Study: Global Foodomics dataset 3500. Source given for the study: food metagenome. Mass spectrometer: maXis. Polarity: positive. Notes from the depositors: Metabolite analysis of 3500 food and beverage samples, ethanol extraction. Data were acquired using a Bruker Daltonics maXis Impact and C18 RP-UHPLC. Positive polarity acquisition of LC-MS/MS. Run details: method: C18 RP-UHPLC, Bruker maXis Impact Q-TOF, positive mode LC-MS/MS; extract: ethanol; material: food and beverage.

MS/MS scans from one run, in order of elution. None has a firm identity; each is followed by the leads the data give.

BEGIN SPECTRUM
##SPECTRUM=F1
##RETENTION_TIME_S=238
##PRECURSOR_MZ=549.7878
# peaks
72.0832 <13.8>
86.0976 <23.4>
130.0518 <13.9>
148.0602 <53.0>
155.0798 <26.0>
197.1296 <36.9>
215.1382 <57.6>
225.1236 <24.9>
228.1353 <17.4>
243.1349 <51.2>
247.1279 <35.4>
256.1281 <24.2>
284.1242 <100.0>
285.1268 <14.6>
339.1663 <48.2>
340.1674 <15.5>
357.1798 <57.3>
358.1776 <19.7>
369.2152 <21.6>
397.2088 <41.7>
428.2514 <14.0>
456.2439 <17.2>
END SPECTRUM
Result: Formula: undetermined. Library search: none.

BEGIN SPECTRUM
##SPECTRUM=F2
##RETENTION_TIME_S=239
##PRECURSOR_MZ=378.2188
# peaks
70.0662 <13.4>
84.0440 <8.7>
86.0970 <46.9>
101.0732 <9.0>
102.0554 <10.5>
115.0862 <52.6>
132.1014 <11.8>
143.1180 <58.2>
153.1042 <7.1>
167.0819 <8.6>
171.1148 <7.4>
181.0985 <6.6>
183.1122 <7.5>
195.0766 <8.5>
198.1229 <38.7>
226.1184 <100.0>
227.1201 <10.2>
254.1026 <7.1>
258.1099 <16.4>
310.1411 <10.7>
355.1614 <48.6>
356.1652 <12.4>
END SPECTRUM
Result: Low-mass fragments fit 115.0862 C5H11N2O+, 102.0554 C4H8NO2+, 86.0970 C5H12N+, 84.0440 C4H6NO+, 70.0662 C4H8N+. Formula: undetermined. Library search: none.

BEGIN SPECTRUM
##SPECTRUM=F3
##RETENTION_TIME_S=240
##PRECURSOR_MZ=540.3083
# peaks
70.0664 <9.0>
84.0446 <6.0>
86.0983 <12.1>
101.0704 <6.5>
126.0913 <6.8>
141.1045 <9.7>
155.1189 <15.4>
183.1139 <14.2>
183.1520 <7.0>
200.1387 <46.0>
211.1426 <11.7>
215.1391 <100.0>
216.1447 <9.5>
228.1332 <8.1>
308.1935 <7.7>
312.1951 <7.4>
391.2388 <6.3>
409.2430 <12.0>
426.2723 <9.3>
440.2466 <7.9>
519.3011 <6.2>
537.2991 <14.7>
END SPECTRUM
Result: Low-mass fragments fit 155.1189 C8H15N2O+, 101.0704 C4H9N2O+, 84.0446 C4H6NO+. Formula: undetermined. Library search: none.

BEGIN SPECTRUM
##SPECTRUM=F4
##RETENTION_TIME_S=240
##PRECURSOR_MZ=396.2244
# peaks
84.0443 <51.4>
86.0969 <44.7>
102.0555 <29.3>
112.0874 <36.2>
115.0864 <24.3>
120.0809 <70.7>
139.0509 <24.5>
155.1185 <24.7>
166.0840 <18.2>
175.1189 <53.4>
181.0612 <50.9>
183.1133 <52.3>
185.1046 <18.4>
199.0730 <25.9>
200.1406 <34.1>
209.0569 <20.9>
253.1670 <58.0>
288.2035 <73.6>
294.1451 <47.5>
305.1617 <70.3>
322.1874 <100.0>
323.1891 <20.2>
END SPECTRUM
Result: Precursor loses C3H9NO2 to 305.1617. Low-mass fragments fit 155.1185 C8H15N2O+, 120.0809 C8H10N+, 115.0864 C5H11N2O+, 102.0555 C4H8NO2+, 86.0969 C5H12N+, 84.0443 C4H6NO+. Tentative formulas, best first: C18H30N5O5+, score 0.10. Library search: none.

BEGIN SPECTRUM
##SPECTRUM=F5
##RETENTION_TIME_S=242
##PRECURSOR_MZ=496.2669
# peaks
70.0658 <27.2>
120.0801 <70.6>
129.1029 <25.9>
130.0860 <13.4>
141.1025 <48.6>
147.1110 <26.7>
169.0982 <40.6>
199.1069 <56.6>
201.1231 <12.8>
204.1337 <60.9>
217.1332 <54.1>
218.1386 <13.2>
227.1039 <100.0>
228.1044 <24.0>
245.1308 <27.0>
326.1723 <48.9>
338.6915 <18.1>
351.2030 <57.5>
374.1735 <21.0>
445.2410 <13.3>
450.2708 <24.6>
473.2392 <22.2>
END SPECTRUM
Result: Low-mass fragments fit 129.1029 C6H13N2O+, 120.0801 C8H10N+, 70.0658 C4H8N+. Formula: undetermined. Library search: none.

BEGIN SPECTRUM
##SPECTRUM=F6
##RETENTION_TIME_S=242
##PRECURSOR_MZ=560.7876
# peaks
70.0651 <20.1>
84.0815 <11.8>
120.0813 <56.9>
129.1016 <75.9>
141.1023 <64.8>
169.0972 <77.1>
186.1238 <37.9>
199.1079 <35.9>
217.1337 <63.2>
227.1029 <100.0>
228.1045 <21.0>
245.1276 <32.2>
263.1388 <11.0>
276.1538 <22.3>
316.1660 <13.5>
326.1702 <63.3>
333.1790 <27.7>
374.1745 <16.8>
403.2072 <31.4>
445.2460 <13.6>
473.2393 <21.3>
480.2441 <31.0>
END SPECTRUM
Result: Low-mass fragments fit 120.0813 C8H10N+, 84.0815 C5H10N+, 70.0651 C4H8N+. Formula: undetermined. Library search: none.

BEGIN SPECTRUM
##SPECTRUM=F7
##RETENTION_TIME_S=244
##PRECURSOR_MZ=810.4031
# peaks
129.1020 <85.6> "C6H13N2O+"
136.0764 <41.6> "C8H10NO+"
187.1078 <100.0> "C8H15N2O3+"
200.1389 <31.1> "C9H18N3O2+"
233.1287 <58.3> "C13H17N2O2+"
261.1238 <56.1> "C14H17N2O3+"
262.1285 <17.0>
315.2010 <28.5>
326.1496 <19.2> "C18H20N3O3+"
374.1720 <32.6>
384.1553 <28.6>
402.1657 <24.9>
424.1892 <36.7>
467.2262 <20.2>
495.2245 <27.0>
535.2745 <18.3>
535.7790 <17.5>
623.3165 <32.4>
755.3386 <16.9>
768.3855 <25.2> "C39H54N5O11+ (loss of CH2N2)"
783.3900 <18.7> "C39H55N6O11+ (loss of HCN)"
783.8839 <23.8>
END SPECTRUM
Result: Tentative composition C40H56N7O11+. Estimated probability 0.55.

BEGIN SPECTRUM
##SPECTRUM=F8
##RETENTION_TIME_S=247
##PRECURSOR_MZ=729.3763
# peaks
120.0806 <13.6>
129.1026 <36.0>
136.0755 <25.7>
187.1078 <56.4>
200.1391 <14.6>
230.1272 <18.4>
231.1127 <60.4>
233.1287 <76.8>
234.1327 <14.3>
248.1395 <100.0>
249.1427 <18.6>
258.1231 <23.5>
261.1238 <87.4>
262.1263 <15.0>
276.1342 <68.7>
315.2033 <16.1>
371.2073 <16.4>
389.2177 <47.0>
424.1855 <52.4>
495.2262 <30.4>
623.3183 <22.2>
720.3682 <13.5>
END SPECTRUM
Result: Low-mass fragments fit 129.1026 C6H13N2O+, 120.0806 C8H10N+. Formula: undetermined. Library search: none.

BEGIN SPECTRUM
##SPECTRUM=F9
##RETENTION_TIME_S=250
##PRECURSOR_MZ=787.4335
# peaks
120.0808 <16.7> "C8H10N+"
195.1138 <6.3> "C10H15N2O2+"
217.1343 <34.5> "C13H17N2O+"
218.1378 <7.4>
226.1184 <8.0> "C10H16N3O3+"
245.1285 <38.5> "C14H17N2O2+"
313.1537 <9.7>
323.1719 <7.9>
412.2207 <9.0>
470.2413 <11.1>
491.2657 <6.3>
509.2757 <8.5>
543.3107 <17.3>
544.3174 <7.4> "C33H42N3O4+"
557.2684 <10.3> "C22H37N8O9+"
558.2830 <6.3> "C29H40N3O8+"
638.3281 <14.6> "C32H44N7O7+ (loss of C6H15NO3)"
640.3660 <56.7> "C29H50N7O9+ (loss of C9H9NO)"
641.3676 <21.8>
656.3427 <21.9>
657.3417 <7.4>
787.4327 <100.0> "C38H59N8O10+ (precursor)"
END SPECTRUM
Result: Tentatively CC(C)CC(NC(=O)C(NC(=O)C(CO)NC(=O)C(CCC(N)=O)NC(=O)C1CCCN1C(=O)C1CCCN1C(=O)C(N)Cc1ccccc1)C(C)C)C(=O)O or a related isomer (C38H58N8O10, [M+H]+). Class: Polypeptides. Estimated probability 0.55.
Possible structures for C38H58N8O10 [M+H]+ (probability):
- CC(C)CC(NC(=O)C(NC(=O)C(CO)NC(=O)C(CCC(N)=O)NC(=O)C1CCCN1C(=O)C1CCCN1C(=O)C(N)Cc1ccccc1)C(C)C)C(=O)O: 55%
- not listed: 45%

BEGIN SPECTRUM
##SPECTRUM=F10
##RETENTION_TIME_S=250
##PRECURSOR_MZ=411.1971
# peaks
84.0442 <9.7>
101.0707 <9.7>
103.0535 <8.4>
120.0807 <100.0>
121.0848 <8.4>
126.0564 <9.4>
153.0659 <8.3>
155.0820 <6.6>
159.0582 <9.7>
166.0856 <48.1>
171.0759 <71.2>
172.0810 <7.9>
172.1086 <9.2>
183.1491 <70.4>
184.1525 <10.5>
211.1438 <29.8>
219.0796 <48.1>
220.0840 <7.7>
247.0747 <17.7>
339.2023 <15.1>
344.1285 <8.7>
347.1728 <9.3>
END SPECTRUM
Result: Low-mass fragments fit 171.0759 C7H11N2O3+, 120.0807 C8H10N+, 103.0535 C8H7+, 101.0707 C4H9N2O+, 84.0442 C4H6NO+. Formula: undetermined. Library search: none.

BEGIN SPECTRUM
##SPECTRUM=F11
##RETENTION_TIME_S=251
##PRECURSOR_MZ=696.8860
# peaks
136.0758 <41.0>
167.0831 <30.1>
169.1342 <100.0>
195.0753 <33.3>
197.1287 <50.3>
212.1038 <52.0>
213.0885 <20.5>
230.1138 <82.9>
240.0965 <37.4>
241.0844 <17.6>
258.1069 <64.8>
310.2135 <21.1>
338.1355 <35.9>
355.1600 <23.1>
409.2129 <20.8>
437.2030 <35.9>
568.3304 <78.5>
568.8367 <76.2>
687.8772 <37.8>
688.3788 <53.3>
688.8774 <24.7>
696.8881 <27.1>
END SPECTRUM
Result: Low-mass fragments fit 169.1342 C9H17N2O+. Formula: undetermined. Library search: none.

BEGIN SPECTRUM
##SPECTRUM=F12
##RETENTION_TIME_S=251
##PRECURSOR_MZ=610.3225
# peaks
84.0814 <16.8> "C5H10N+"
86.0960 <14.2> "C5H12N+"
129.1012 <25.8>
136.0759 <100.0> "C8H10NO+"
143.1176 <22.0> "C7H15N2O+"
183.1488 <38.9> "C10H19N2O+"
197.1674 <14.0>
211.1451 <28.2> "C11H19N2O2+"
217.1320 <42.9>
219.1356 <24.0> "C12H17N3O+•"
227.1038 <24.4> "C10H15N2O4+"
245.1268 <24.2>
247.1434 <14.1> "C14H19N2O2+"
264.1348 <15.7> "C13H18N3O3+"
326.1713 <17.0> "C15H24N3O5+"
339.2046 <74.7>
372.2290 <20.6> "C21H30N3O3+"
377.2552 <19.0>
405.2505 <62.0> "C21H33N4O4+"
453.7612 <12.9>
502.2698 <41.8> "C30H36N3O4+ (loss of C2H8N2O3)"
601.3341 <12.8>
END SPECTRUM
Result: Tentative composition C32H44N5O7+. This ion alone may not settle the call. Estimated probability 0.56.

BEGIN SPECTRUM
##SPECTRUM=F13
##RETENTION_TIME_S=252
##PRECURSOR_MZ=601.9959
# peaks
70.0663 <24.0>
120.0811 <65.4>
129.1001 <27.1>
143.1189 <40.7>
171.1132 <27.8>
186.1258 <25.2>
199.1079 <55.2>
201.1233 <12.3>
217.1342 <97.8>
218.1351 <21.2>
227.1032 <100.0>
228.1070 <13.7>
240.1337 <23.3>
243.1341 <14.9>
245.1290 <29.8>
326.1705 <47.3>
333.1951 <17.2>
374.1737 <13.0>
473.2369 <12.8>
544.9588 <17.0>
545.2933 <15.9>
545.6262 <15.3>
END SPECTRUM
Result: Low-mass fragments fit 143.1189 C7H15N2O+, 120.0811 C8H10N+. Formula: undetermined. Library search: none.

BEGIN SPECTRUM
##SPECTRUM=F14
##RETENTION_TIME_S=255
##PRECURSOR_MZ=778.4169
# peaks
116.0706 <11.9> "C5H10NO2+"
136.0760 <98.7> "C8H10NO+"
169.1329 <32.3> "C9H17N2O+"
181.0969 <65.8> "C9H13N2O2+"
197.1283 <26.8> "C10H17N2O2+"
258.1078 <19.7> "C10H16N3O5+"
264.1346 <9.9> "C13H18N3O3+"
275.1054 <20.3>
292.1295 <100.0>
293.1323 <17.9>
310.2140 <10.5>
421.1729 <59.6> "C19H25N4O7+"
422.1753 <12.9>
568.3349 <18.1>
568.8359 <18.1>
569.3432 <12.5>
573.3143 <10.5>
617.2900 <9.9>
730.3773 <10.2>
769.4343 <20.1>
770.4382 <12.0>
778.4178 <34.0> "C40H56N7O9+ (precursor)"
END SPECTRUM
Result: Tentatively CCC(C)C(N)C(=O)NC(C(=O)NC(Cc1ccc(O)cc1)C(=O)N1CCCC1C(=O)NC(Cc1c[nH]c2ccccc12)C(=O)NC(C(=O)O)C(C)O)C(C)C or a related isomer (C40H55N7O9, [M+H]+). Class: Polypeptides. A better scan would help confirm this. Estimated probability 0.50.
Possible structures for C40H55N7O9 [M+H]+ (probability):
- CCC(C)C(N)C(=O)NC(C(=O)NC(Cc1ccc(O)cc1)C(=O)N1CCCC1C(=O)NC(Cc1c[nH]c2ccccc12)C(=O)NC(C(=O)O)C(C)O)C(C)C: 19%
- not listed: 81%

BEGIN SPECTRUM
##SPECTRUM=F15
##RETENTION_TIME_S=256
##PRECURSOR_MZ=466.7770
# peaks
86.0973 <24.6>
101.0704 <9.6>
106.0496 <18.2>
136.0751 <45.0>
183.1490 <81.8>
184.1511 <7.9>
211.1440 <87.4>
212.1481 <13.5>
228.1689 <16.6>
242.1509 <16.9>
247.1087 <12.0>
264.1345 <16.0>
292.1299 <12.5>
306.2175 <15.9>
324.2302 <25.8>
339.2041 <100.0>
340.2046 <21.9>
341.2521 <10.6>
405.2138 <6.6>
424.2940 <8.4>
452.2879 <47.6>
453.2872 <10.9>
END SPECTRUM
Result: Low-mass fragments fit 106.0496 C3H8NO3+, 101.0704 C4H9N2O+, 86.0973 C5H12N+. Formula: undetermined. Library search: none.

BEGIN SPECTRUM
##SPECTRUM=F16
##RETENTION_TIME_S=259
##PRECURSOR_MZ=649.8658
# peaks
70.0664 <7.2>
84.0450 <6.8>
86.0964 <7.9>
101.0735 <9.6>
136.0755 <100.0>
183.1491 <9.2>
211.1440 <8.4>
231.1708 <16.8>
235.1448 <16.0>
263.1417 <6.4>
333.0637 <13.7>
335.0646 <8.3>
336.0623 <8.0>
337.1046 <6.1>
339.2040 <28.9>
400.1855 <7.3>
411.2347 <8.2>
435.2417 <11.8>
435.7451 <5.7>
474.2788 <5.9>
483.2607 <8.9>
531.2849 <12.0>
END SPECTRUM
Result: Low-mass fragments fit 86.0964 C5H12N+, 84.0450 C4H6NO+. Formula: undetermined. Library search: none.

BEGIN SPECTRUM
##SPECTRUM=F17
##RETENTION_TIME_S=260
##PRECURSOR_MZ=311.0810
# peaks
92.0497 <9.4> "C6H6N+"
108.0446 <43.2> "C6H6NO+"
109.0479 <2.3>
110.0602 <2.3>
127.0506 <3.4>
141.0528 <4.8>
154.0614 <12.7> "C6H8N3O2+ (loss of C6H7NO2S)"
155.0686 <7.3>
156.0113 <35.9> "C6H6NO2S+ (loss of C6H9N3O2)"
156.0766 <100.0> "C6H10N3O2+ (loss of C6H5NO2S)"
157.0486 <4.1>
157.0799 <6.8>
173.0580 <9.5>
218.0231 <8.4> "C6H8N3O4S+ (loss of C6H7N)"
230.0799 <4.9>
245.1035 <11.0> "C12H13N4O2+ (loss of H2O2S)"
311.0803 <14.8> "C12H15N4O4S+ (precursor)"
END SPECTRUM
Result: [M+H]+ of C12H14N4O4S, probably Sulfadimethoxine, COc1cc(NS(=O)(=O)c2ccc(N)cc2)nc(OC)n1. Class: Benzene and substituted derivatives. Estimated probability 0.79.
Possible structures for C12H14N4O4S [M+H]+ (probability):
- Sulfadimethoxine, COc1cc(NS(=O)(=O)c2ccc(N)cc2)nc(OC)n1: 79%
- sulphamoprine, COc1cc(OC)nc(NS(=O)(=O)c2ccc(N)cc2)n1: 9%
- Sulfadoxine, COc1ncnc(NS(=O)(=O)c2ccc(N)cc2)c1OC: 5%
- not listed: 7%

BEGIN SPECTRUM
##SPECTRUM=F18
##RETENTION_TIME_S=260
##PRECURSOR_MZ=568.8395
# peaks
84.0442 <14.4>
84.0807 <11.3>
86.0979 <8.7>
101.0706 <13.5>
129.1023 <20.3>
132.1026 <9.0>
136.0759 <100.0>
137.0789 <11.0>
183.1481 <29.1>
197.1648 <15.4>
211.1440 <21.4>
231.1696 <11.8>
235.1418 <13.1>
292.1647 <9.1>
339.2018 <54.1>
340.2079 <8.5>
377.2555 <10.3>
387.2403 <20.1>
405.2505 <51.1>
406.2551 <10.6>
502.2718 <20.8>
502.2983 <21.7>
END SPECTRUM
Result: Low-mass fragments fit 132.1026 C6H14NO2+, 101.0706 C4H9N2O+, 84.0807 C5H10N+, 84.0442 C4H6NO+. Formula: undetermined. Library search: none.

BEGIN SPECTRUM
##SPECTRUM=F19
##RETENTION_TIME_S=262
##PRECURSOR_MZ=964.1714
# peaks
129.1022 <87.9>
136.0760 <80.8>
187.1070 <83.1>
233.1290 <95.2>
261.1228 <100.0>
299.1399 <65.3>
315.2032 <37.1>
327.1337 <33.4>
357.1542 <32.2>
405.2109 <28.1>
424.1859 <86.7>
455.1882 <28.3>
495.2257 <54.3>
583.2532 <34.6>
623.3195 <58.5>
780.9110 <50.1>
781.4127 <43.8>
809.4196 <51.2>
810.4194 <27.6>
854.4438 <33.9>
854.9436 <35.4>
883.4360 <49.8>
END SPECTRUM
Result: Low-mass fragments fit 136.0760 C8H10NO+. Formula: undetermined. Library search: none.

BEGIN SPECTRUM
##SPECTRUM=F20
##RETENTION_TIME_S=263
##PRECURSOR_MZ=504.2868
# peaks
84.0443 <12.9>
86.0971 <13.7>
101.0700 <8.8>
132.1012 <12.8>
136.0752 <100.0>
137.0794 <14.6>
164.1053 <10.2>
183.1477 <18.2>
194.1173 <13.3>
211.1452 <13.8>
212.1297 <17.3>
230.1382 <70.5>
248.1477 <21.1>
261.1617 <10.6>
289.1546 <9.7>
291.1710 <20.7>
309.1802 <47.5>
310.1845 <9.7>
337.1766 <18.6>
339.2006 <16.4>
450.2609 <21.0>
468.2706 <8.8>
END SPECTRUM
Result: Low-mass fragments fit 101.0700 C4H9N2O+, 86.0971 C5H12N+, 84.0443 C4H6NO+. Formula: undetermined. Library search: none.

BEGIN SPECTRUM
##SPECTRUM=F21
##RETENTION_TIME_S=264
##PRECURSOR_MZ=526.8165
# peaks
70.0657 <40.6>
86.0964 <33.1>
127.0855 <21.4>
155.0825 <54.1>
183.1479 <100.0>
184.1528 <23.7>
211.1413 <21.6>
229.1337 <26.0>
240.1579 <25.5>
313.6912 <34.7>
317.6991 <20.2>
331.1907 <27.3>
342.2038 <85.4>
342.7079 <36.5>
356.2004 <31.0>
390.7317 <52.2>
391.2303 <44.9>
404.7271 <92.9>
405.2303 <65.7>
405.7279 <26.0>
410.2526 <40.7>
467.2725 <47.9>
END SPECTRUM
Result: Low-mass fragments fit 86.0964 C5H12N+, 70.0657 C4H8N+. Formula: undetermined. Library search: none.

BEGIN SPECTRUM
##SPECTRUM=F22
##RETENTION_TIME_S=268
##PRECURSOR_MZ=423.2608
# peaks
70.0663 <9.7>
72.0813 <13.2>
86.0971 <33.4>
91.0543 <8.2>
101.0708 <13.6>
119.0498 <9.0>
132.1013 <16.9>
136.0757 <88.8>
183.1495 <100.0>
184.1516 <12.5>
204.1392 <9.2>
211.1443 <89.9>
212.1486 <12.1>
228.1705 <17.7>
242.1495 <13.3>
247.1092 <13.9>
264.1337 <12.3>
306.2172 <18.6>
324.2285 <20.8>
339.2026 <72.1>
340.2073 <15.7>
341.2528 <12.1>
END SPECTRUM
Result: Low-mass fragments fit 101.0708 C4H9N2O+, 91.0543 C7H7+, 86.0971 C5H12N+, 72.0813 C4H10N+. Tentative formulas, best first: C21H35N4O5+, score 0.13. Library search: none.
